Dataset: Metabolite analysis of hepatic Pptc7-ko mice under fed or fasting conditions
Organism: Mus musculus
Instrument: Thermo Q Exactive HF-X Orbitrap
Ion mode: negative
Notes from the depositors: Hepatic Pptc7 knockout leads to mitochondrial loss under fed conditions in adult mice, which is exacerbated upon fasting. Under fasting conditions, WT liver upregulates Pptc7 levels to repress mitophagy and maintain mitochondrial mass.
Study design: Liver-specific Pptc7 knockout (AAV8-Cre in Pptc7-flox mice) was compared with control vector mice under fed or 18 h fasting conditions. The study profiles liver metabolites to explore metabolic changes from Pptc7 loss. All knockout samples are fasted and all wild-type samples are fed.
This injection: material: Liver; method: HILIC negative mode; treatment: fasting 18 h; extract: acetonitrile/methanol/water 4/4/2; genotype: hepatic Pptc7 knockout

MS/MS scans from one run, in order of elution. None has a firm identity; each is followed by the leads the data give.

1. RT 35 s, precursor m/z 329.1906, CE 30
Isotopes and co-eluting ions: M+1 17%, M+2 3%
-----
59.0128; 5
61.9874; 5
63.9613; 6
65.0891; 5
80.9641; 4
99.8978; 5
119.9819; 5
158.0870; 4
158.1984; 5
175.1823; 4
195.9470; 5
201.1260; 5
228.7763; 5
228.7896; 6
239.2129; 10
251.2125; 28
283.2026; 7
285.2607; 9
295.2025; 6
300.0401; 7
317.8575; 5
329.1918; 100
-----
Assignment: Neutral losses: H2S to 295.2025. Formula: undetermined. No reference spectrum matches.

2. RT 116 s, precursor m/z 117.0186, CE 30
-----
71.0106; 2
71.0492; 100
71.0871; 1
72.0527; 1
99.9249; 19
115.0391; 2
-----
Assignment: Tentative composition C4H5O4-. Another ion of the same compound would help confirm this. The spectrum may be mixed.

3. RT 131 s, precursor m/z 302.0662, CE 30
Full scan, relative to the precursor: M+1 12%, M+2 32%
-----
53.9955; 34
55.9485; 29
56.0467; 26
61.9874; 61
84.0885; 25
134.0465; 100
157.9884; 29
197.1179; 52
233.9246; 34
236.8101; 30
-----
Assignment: Tentative composition C10H13ClN5O4-.
